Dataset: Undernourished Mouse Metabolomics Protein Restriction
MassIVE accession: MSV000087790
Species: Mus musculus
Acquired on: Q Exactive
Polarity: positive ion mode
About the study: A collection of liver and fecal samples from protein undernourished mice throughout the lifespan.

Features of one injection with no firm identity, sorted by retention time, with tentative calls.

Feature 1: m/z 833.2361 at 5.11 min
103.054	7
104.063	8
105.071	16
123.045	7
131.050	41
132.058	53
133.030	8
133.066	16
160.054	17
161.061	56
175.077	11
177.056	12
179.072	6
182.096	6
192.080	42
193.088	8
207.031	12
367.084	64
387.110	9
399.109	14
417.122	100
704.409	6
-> Ion C42H41O18+, likely [2M+H]+ of C21H20O9; structure open. Another ion of the same compound would help confirm this.
Assigned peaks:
103.054: C8H7+
105.071: C8H9+
123.045: C7H7O2+
131.050: C9H7O+
133.030: C8H5O2+
133.066: C9H9O+
161.061: C10H9O2+
175.077: C11H11O2+
177.056: C10H9O3+
179.072: C10H11O3+
193.088: C11H13O3+
207.031: C10H7O5+
399.109: C21H19O8+

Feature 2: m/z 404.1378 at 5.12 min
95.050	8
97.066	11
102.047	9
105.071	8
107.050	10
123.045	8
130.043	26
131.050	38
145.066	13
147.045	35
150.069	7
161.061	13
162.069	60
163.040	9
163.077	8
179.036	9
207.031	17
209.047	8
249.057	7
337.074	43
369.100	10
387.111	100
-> [M+NH4]+ of C20H18O8; probably Cleomiscosin A, COc1cc(C2Oc3c(OC)cc4ccc(=O)oc4c3OC2CO)ccc1O or a near isomer.
Chance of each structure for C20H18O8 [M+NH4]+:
Cleomiscosin A, COc1cc(C2Oc3c(OC)cc4ccc(=O)oc4c3OC2CO)ccc1O (36%)
Cleomiscosin B, COc1cc(C2Oc3c(c(OC)cc4ccc(=O)oc34)OC2CO)ccc1O (19%)
COc1ccc(C2Oc3c(OC)cc4ccc(=O)oc4c3OC2CO)cc1O (5%)
other (40%)
Assigned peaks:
95.050: C6H7O+
97.066: C6H9O+
105.071: C8H9+
107.050: C7H7O+
123.045: C7H7O2+
131.050: C9H7O+
145.066: C10H9O+
147.045: C9H7O2+
161.061: C10H9O2+
163.040: C9H7O3+
163.077: C10H11O2+
179.036: C9H7O4+
207.031: C10H7O5+
209.047: C10H9O5+
337.074: C19H13O6+ loss of CH9NO2
369.100: C20H17O7+ loss of H2O + NH3
387.111: C20H19O8+ loss of NH3

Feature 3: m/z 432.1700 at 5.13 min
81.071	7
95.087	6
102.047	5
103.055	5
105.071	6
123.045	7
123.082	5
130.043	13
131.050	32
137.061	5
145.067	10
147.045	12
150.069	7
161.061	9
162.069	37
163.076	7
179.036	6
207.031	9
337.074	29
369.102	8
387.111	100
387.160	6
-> Tentative composition C22H26NO8+. A better scan would help confirm this.
Assigned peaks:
81.071: C6H9+
95.087: C7H11+
103.055: C8H7+
105.071: C8H9+
123.045: C7H7O2+
123.082: C8H11O+
131.050: C9H7O+
137.061: C8H9O2+
145.067: C10H9O+
147.045: C9H7O2+
161.061: C10H9O2+
163.076: C10H11O2+
179.036: C9H7O4+
207.031: C10H7O5+
337.074: C19H13O6+ loss of C3H13NO2
369.102: C20H17O7+ loss of C2H9NO
387.111: C20H19O8+ loss of C2H7N

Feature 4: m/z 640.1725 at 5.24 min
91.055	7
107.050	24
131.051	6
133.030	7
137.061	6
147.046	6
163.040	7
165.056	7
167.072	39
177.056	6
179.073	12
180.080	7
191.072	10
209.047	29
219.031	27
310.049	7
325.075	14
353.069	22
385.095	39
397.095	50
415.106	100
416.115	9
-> Tentative composition C31H30NO14+. A better scan would help confirm this.
Assigned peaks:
91.055: C7H7+
107.050: C7H7O+
131.051: C9H7O+
133.030: C8H5O2+
137.061: C8H9O2+
147.046: C9H7O2+
163.040: C9H7O3+
165.056: C9H9O3+
167.072: C9H11O3+
177.056: C10H9O3+
179.073: C10H11O3+
180.080: C13H10N+
191.072: C11H11O3+
209.047: C10H9O5+
219.031: C11H7O5+
416.115: C24H18NO6+

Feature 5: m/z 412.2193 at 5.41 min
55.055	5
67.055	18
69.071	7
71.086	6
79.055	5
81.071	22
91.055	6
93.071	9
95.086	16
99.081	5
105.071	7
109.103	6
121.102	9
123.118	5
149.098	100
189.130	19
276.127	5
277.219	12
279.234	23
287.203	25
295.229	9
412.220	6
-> Low-mass fragments fit 123.118 C9H15+, 121.102 C9H13+, 109.103 C8H13+, 95.086 C7H11+, 93.071 C7H9+, 81.071 C6H9+, 79.055 C6H7+, 71.086 C5H11+, 69.071 C5H9+, 67.055 C5H7+. Tentative formulas, best first: C21H34NO5S+ (score 0.17, explains 100%).

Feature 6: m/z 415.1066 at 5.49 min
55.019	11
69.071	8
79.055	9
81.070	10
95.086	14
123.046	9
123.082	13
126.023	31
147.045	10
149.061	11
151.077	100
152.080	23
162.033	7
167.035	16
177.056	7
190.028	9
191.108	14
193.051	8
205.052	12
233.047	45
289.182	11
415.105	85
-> Low-mass fragments fit 95.086 C7H11+, 69.071 C5H9+, 55.019 C3H3O+.

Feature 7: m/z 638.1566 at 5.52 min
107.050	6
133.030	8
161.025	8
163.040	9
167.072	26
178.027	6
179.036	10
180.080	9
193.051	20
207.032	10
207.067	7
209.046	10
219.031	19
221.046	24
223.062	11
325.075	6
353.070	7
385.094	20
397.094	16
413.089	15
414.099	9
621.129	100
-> Mass differences fit NH3 to 621.129. Tentative formulas, best first: C31H28NO14+ (score 0.27, explains 100%); C28H32NO14S+ (score 0.20, explains 100%).

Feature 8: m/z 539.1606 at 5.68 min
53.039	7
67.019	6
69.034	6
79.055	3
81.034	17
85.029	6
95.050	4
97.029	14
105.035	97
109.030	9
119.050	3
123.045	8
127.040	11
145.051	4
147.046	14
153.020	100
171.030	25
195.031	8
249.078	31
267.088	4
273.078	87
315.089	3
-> [M+H]+ of C28H26O11; probably O=C(OCC1OC(Oc2cc(O)c3c(c2)OC(c2ccc(O)cc2)CC3=O)C(O)C(O)C1O)c1ccccc1 or a near isomer. Class: Flavonoids.
Chance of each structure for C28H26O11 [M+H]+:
O=C(OCC1OC(Oc2cc(O)c3c(c2)OC(c2ccc(O)cc2)CC3=O)C(O)C(O)C1O)c1ccccc1 (73%)
other (27%)
Assigned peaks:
53.039: C4H5+
67.019: C4H3O+
69.034: C4H5O+
81.034: C5H5O+
85.029: C4H5O2+
97.029: C5H5O2+
105.035: C7H5O+
109.030: C6H5O2+
123.045: C7H7O2+
127.040: C6H7O3+
147.046: C9H7O2+
153.020: C7H5O4+
171.030: C7H7O5+
195.031: C9H7O5+
249.078: C13H13O5+
273.078: C15H13O5+

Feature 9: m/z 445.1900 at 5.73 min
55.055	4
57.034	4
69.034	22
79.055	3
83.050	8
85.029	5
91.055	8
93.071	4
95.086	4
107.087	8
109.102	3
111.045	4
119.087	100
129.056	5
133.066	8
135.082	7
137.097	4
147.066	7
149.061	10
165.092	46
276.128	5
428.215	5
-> Ion formula C24H29O8+; adduct and structure open. A better scan would help confirm this.
Assigned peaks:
69.034: C4H5O+
83.050: C5H7O+
85.029: C4H5O2+
91.055: C7H7+
93.071: C7H9+
95.086: C7H11+
107.087: C8H11+
111.045: C6H7O2+
119.087: C9H11+
129.056: C6H9O3+
133.066: C9H9O+
135.082: C9H11O+
137.097: C9H13O+
147.066: C6H11O4+
149.061: C9H9O2+
165.092: C10H13O2+

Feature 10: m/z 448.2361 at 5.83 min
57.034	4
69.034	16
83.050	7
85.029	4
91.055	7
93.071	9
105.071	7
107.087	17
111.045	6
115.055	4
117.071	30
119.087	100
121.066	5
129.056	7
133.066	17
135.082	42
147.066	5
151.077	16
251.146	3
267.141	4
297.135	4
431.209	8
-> Ion C24H34NO7+, likely [M+NH4]+ of C24H30O7; structure open. A better scan would help confirm this.
Assigned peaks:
57.034: C3H5O+
69.034: C4H5O+
83.050: C5H7O+
85.029: C4H5O2+
91.055: C7H7+
93.071: C7H9+
105.071: C8H9+
107.087: C8H11+
111.045: C6H7O2+
115.055: C9H7+
117.071: C9H9+
119.087: C9H11+
121.066: C8H9O+
129.056: C6H9O3+
133.066: C9H9O+
135.082: C9H11O+
147.066: C6H11O4+
151.077: C9H11O2+
267.141: C18H19O2+
297.135: C15H21O6+
431.209: C24H31O7+ loss of NH3

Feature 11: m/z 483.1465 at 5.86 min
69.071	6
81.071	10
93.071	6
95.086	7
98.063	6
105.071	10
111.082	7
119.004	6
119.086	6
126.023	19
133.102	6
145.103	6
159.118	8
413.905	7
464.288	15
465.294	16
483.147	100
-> Tentative composition C29H23O7+. Another ion of the same compound would help confirm this.

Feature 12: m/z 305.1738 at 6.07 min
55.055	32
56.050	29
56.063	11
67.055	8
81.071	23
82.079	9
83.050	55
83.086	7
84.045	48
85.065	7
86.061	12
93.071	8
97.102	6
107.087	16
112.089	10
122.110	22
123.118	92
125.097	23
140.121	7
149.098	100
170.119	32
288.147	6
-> Low-mass fragments fit 123.118 C9H15+, 107.087 C8H11+, 97.102 C7H13+, 93.071 C7H9+, 86.061 C4H8NO+, 84.045 C4H6NO+, 83.086 C6H11+, 81.071 C6H9+, 67.055 C5H7+, 56.050 C3H6N+, 55.055 C4H7+. Tentative formulas, best first: C13H25N2O6+ (score 0.26, explains 100%).

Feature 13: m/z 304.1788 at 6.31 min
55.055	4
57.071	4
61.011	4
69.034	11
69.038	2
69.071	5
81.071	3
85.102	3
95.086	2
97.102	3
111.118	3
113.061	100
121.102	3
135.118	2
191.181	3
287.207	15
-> Tentatively C=C(C)C(=O)OCCOCCOCCOC(=O)C(=C)C (C14H22O6, [M+NH4]+). Class: Carboxylic acids and derivatives.
Chance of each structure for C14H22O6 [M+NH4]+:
C=C(C)C(=O)OCCOCCOCCOC(=O)C(=C)C (54%)
other (46%)
Assigned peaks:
55.055: C4H7+
57.071: C4H9+
69.034: C4H5O+
69.071: C5H9+
113.061: C6H9O2+

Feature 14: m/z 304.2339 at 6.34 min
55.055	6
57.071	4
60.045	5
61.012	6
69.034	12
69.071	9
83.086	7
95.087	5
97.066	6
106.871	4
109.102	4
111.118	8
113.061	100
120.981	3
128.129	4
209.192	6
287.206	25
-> Tentative composition C16H34NO2S+. A better scan would help confirm this.
Assigned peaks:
55.055: C4H7+
57.071: C4H9+
60.045: C2H6NO+
61.012: C2H5S+
69.034: C4H5O+
69.071: C5H9+
83.086: C6H11+
95.087: C7H11+
97.066: C6H9O+
111.118: C8H15+
113.061: C6H9O2+
209.192: C14H25O+ loss of C2H9NOS
287.206: C16H31O2S+ loss of NH3

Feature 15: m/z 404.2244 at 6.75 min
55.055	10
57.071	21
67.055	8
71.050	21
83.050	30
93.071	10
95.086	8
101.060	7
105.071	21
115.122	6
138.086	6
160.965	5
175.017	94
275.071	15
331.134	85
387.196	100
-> Mass differences fit NH3 to 387.196. Tentative formulas, best first: C26H30NO3+ (score 0.70, explains 90%); C18H34N3O5S+ (score 0.24, explains 100%). Under C26H30NO3+: main product ions: 387.196 C26H27O3+, 331.134 C22H19O3+, 275.071 C18H11O3+, 105.071 C8H9+, 101.060 C5H9O2+, 95.086 C7H11+, 93.071 C7H9+, 83.050 C5H7O+, 71.050 C4H7O+, 67.055 C5H7+, 57.071 C4H9+, 55.055 C4H7+.
